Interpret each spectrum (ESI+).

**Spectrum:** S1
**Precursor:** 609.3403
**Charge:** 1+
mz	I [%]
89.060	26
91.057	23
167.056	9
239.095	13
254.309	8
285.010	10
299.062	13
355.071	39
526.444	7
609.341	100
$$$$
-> Reads as siloxane background ion. A better scan would help confirm this. (p = 0.93). Eluted at 4.8 min.

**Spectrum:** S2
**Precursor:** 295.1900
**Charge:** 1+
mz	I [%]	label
57.070	36	C4H9+
80.948	24
85.029	78	C4H5O2+
90.977	45
101.023	41	C4H5O3+
175.112	27	C12H15O+
193.122	23	C12H17O2+
221.117	100	C13H17O3+ (C4H10O lost)
239.128	23	C13H19O4+ (C4H8 lost)
295.190	21	precursor
$$$$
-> C17H27O4+; most likely C17H26O4 as [M+H]+. No structure assigned. (p = 0.85). Eluted at 4.8 min.

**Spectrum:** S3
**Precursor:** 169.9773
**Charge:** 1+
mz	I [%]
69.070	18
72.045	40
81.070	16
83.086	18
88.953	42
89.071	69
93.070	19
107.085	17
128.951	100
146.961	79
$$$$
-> Reads as metal adduct ion. (p = 0.53). Eluted at 4.8 min.

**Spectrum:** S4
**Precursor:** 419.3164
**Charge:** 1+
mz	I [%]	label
57.070	37	C4H9+
71.086	100	C5H11+
85.101	60	C6H13+
90.977	9
119.085	12	C9H11+
120.089	9
121.092	3
149.023	82	C8H5O3+
150.027	9
167.034	3
$$$$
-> C26H43O4+; most likely C26H42O4 as [M+H]+. No structure assigned. Class: Benzene and substituted derivatives. (p = 0.97). Eluted at 4.8 min.
Candidates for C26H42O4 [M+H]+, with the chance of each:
- Diisononyl phthalate, CC(C)CCCCCCOC(=O)c1ccccc1C(=O)OCCCCCCC(C)C 0.30
- Bis(3,5,5-trimethylhexyl) phthalate, CC(CCOC(=O)c1ccccc1C(=O)OCCC(C)CC(C)(C)C)CC(C)(C)C 0.05
- bis(2,4-dimethylheptyl) benzene-1,2-dicarboxylate, CCCC(C)CC(C)COC(=O)c1ccccc1C(=O)OCC(C)CC(C)CCC 0.03
- other 0.62

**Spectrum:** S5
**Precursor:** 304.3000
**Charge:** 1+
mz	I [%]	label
58.066	14	C3H8N+
84.960	6
90.977	37
91.054	47	C7H7+
92.058	2
113.060	3
180.102	3
212.237	23	C14H30N+ (C7H8 lost)
213.239	2
304.299	100	precursor
$$$$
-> [M]+ of C21H38N: Benzododecinium, CCCCCCCCCCCC[N+](C)(C)Cc1ccccc1, or an isomer much like it. Class: Benzene and substituted derivatives. A better scan would help confirm this. (p = 0.91). Eluted at 4.8 min.
Candidates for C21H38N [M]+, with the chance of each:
- Benzododecinium, CCCCCCCCCCCC[N+](C)(C)Cc1ccccc1 0.91
- other 0.09

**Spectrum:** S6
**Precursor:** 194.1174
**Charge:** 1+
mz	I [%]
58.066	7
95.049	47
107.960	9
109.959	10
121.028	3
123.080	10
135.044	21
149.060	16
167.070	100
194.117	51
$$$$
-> Ion formula C11H16NO2+; adduct and structure open. Eluted at 4.9 min.

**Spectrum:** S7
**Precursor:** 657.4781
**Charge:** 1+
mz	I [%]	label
57.034	5	C3H5O+
59.050	100	C3H7O+
73.029	7	C3H5O2+
89.060	12	C4H9O2+
117.091	27	C6H13O2+
133.086	5	C6H13O3+
175.133	5	C9H19O3+
293.880	3
$$$$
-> [M+H]+ of C33H68O12; best candidate, uncertain: PPG (11), CC(O)COC(C)COC(C)COC(C)COC(C)COC(C)COC(C)COC(C)COC(C)COC(C)COC(C)CO. Class: Organooxygen compounds. (p = 0.66). Eluted at 4.9 min.
Candidates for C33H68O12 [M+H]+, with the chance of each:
- PPG (11), CC(O)COC(C)COC(C)COC(C)COC(C)COC(C)COC(C)COC(C)COC(C)COC(C)COC(C)CO 0.66
- other 0.34

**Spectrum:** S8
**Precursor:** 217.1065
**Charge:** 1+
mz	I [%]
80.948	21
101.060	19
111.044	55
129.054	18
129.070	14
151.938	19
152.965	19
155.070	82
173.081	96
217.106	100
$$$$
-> Best ion formula, uncertain: C9H14N4NaO+. Eluted at 4.9 min.

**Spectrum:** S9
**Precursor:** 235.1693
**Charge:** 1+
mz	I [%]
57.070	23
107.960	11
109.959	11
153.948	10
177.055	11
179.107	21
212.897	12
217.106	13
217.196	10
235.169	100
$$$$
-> Best ion formula, uncertain: C15H23O2+. Eluted at 4.9 min.

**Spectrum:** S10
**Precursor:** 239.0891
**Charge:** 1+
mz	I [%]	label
57.070	7	C4H9+
59.050	19	C3H7O+
83.086	7	C6H11+
89.060	27	C4H9O2+
91.055	7	C7H7+
95.086	7	C7H11+
105.034	28	C7H5O+
133.086	14	C6H13O3+
163.076	32	C10H11O2+ (H5NaO3 lost)
239.089	100	precursor
$$$$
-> C10H16NaO5+; most likely C10H16O5 as [M+Na]+. No structure assigned. Another ion of the same compound would help confirm this. (p = 0.72). Eluted at 4.9 min.

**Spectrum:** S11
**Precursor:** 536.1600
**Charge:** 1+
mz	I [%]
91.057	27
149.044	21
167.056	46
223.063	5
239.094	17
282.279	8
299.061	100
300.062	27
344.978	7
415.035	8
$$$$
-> Reads as siloxane background ion. (p = 0.95). Eluted at 5.0 min.

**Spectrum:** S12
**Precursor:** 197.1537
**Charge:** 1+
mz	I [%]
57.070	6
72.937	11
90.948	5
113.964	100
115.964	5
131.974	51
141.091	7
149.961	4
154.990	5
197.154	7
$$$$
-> Reads as inorganic or metal-containing ion. (p = 0.80). Eluted at 5.0 min.

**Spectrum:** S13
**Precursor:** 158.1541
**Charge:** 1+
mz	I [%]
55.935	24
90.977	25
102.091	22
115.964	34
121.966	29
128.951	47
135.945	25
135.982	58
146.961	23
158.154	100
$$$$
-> Best ion formula, uncertain: C9H20NO+. Much of the strong signal is not assigned to this ion. Eluted at 5.0 min.

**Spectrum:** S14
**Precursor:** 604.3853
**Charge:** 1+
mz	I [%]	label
87.044	48	C4H7O2+
89.060	6
121.065	17	C8H9O+
163.076	12	C10H11O2+
177.127	100	C12H17O+ (piece *Cc1cc(C)c(O)c(C(C)(C)C)c1)
178.131	11
207.101	67	C12H15O3+
208.104	9
263.164	73	C16H23O3+ (piece *CCOC(=O)CCc1cc(C)c(O)c(C(C)(C)C)c1)
264.167	12
$$$$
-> Likely Cc1cc(CCC(=O)OCCOCCOCCOC(=O)CCc2cc(C)c(O)c(C(C)(C)C)c2)cc(C(C)(C)C)c1O (C34H50O8, [M+NH4]+). Class: Benzene and substituted derivatives. (p = 0.85). Eluted at 5.0 min.
Candidates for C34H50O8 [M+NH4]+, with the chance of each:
- Cc1cc(CCC(=O)OCCOCCOCCOC(=O)CCc2cc(C)c(O)c(C(C)(C)C)c2)cc(C(C)(C)C)c1O 0.85
- other 0.15

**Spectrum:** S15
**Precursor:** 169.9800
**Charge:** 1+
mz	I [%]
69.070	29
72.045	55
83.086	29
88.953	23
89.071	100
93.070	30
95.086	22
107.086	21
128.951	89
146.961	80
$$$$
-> No confident formula. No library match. Eluted at 5.0 min.

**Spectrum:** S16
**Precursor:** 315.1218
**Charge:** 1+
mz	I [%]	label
88.076	4
90.977	3
105.034	12	C7H5O+
149.060	100	C9H9O2+
150.063	12
268.095	5
$$$$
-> [M+H]+ of C18H18O5; best candidate, uncertain: Diethylene glycol dibenzoate, O=C(OCCOCCOC(=O)c1ccccc1)c1ccccc1. (p = 0.60). Eluted at 5.0 min.
Candidates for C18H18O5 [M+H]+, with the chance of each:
- Diethylene glycol dibenzoate, O=C(OCCOCCOC(=O)c1ccccc1)c1ccccc1 0.60
- other 0.40

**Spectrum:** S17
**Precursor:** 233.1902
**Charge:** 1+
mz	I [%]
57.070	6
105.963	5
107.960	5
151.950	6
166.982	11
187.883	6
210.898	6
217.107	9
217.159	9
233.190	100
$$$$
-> Best ion formula, uncertain: C16H25O+. Another ion of the same compound would help confirm this. Eluted at 5.0 min.

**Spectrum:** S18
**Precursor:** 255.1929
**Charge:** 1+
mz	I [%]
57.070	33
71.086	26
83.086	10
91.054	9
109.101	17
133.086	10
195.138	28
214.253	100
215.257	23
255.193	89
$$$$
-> Low-mass fragments fit 71.086 C5H11+, 57.070 C4H9+. No confident formula. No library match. Eluted at 5.0 min.

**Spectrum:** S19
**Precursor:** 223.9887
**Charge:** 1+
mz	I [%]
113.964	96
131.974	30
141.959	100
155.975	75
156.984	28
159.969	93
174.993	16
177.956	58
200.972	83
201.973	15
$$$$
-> Reads as inorganic or metal-containing ion. (p = 0.80). Eluted at 5.0 min.

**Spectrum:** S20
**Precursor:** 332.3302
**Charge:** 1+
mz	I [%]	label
57.070	5	C4H9+
58.066	12	C3H8N+
81.070	4	C6H9+
91.054	52	C7H7+
98.984	4
149.060	49
240.268	17	C16H34N+ (C7H8 lost)
246.954	3
308.898	10
332.331	100	precursor
$$$$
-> [M]+ of C23H42N; probably Benzyl-dimethyl-tetradecylammonium, CCCCCCCCCCCCCC[N+](C)(C)Cc1ccccc1 or a near isomer. Class: Benzene and substituted derivatives. (p = 0.83). Eluted at 5.0 min.
Candidates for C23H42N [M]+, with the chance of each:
- Benzyl-dimethyl-tetradecylammonium, CCCCCCCCCCCCCC[N+](C)(C)Cc1ccccc1 0.83
- other 0.17

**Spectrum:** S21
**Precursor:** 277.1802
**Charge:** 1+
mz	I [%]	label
57.070	56	C4H9+ (piece *C(C)(C)C)
147.044	72	C9H7O2+ coumaroyl acylium
165.055	100	C9H9O3+
166.058	10
203.107	19	C13H15O2+ (C4H10O lost)
213.923	7
221.118	54	C13H17O3+ (piece *c1cc(C=CC(=O)O)cc(C(C)(C)C)c1O)
222.122	10
235.168	12	C15H23O2+ (C2H2O lost)
277.179	11	precursor
$$$$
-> Likely 3,5-Di-tert-butyl-4-hydroxycinnamic acid, (E)-, CC(C)(C)c1cc(C=CC(=O)O)cc(C(C)(C)C)c1O (C17H24O3, [M+H]+). Class: Cinnamic acids and derivatives. (p = 0.71). Eluted at 5.1 min.
Candidates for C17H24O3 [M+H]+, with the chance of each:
- 3,5-Di-tert-butyl-4-hydroxycinnamic acid, (E)-, CC(C)(C)c1cc(C=CC(=O)O)cc(C(C)(C)C)c1O 0.71
- 6,8-ditert-butyl-2-hydroxy-2,3-dihydrochromen-4-one, CC(C)(C)c1cc2c(c(C(C)(C)C)c1)OC(O)CC2=O 0.04
- other 0.25

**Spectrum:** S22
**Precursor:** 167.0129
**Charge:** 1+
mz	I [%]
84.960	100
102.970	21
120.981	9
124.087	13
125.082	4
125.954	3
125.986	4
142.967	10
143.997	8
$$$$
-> Probably not a sample metabolite as such: calcium adduct ion, CaC5H7N2O2+. (p = 0.86). Eluted at 5.1 min.

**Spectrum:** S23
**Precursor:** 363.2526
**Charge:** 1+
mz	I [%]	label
57.070	100	C4H9+
80.948	10
90.977	35
99.117	4	C7H15+
121.101	3
149.024	91	C8H5O3+
150.027	5
158.964	14
251.046	4
363.251	6	precursor
$$$$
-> [M+H]+ of C22H34O4; a weak lead is Diheptyl phthalate, CCCCCCCOC(=O)c1ccccc1C(=O)OCCCCCCC or something close to it. Class: Benzene and substituted derivatives. (p = 0.63). Eluted at 5.1 min.
Candidates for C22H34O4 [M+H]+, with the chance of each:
- Diisoheptyl phthalate, CC(C)CCCCOC(=O)c1ccccc1C(=O)OCCCCC(C)C 0.30
- Diheptyl phthalate, CCCCCCCOC(=O)c1ccccc1C(=O)OCCCCCCC 0.13
- bis(4,4-dimethylpentyl) benzene-1,2-dicarboxylate, CC(C)(C)CCCOC(=O)c1ccccc1C(=O)OCCCC(C)(C)C 0.08
- bis(2-ethylpentyl) benzene-1,2-dicarboxylate, CCCC(CC)COC(=O)c1ccccc1C(=O)OCC(CC)CCC 0.05
- bis(4-methylhexyl) benzene-1,2-dicarboxylate, CCC(C)CCCOC(=O)c1ccccc1C(=O)OCCCC(C)CC 0.05
- other 0.39

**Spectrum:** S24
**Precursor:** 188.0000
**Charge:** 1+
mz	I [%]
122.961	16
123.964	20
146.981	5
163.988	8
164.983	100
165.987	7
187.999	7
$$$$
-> Reads as inorganic or metal-containing ion. (p = 0.80). Eluted at 5.1 min.

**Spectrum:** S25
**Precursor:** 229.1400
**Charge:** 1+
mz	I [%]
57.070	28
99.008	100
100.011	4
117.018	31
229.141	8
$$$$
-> Low-mass fragments fit 57.070 C4H9+. No confident formula. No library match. Eluted at 5.1 min.

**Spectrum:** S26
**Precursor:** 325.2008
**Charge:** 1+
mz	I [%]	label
57.070	17	C4H9+
81.070	8	C6H9+
95.085	6	C7H11+
153.054	6	C8H9O3+
209.117	100	C12H17O3+
210.121	6
237.112	95	C13H17O4+ (C5H12O lost)
238.115	8
269.138	24	C14H21O5+ (C4H8 lost)
325.201	9	precursor
$$$$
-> C18H29O5+; most likely C18H28O5 as [M+H]+. No structure assigned. (p = 0.80). Eluted at 5.1 min.

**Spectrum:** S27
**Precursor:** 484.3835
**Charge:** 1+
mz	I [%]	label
57.070	29	C4H9+
71.086	45	C5H11+
83.086	7	C6H11+
85.101	42	C6H13+
89.060	100	C4H9O2+
90.977	8
133.086	56	C6H13O3+
177.113	15	C8H17O4+
327.200	9	C14H31O8+
411.953	7
$$$$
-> [M+NH4]+ of C24H50O8; a weak lead is CCCCCCCCCCOCCOCCOCCOCCOCCOCCOCCO or something close to it. Class: Organooxygen compounds. (p = 0.65). Eluted at 5.1 min.
Candidates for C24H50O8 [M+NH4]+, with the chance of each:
- CCCCCCCCCCOCCOCCOCCOCCOCCOCCOCCO 0.65
- other 0.35

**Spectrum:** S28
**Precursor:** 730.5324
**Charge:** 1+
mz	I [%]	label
57.034	7	C3H5O+
59.050	100	C3H7O+
73.029	7	C3H5O2+
89.060	6	C4H9O2+
115.075	41	C6H11O2+
117.091	29	C6H13O2+
161.883	4
175.134	8	C9H19O3+
512.759	4
633.930	4
$$$$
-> Best ion formula, uncertain: C36H76NO13+. Another ion of the same compound would help confirm this. (p = 0.54). Eluted at 5.1 min.

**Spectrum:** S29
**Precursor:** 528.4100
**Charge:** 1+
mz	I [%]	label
57.070	29	C4H9+
64.978	7
71.086	26	C5H11+
85.101	31	C6H13+
89.060	100	C4H9O2+
117.091	6	C6H13O2+
133.086	50	C6H13O3+
177.113	11	C8H17O4+
316.268	6
511.389	8	C26H55O9+ (NH3 lost)
$$$$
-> [M+NH4]+ of C26H54O9; probably CCCCCCCCCCOCCOCCOCCOCCOCCOCCOCCOCCO or a near isomer. Class: Organooxygen compounds. (p = 0.70). Eluted at 5.1 min.
Candidates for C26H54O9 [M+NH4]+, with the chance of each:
- CCCCCCCCCCOCCOCCOCCOCCOCCOCCOCCOCCO 0.70
- other 0.30

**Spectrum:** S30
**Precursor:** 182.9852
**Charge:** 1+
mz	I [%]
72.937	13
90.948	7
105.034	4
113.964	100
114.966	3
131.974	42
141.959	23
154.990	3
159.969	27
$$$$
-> Reads as inorganic or metal-containing ion. (p = 0.80). Eluted at 5.1 min.

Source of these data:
MS platform: Q Exactive
Run type: blank
Dataset: ONR RatStudy
Keywords: Sleep Deprivation
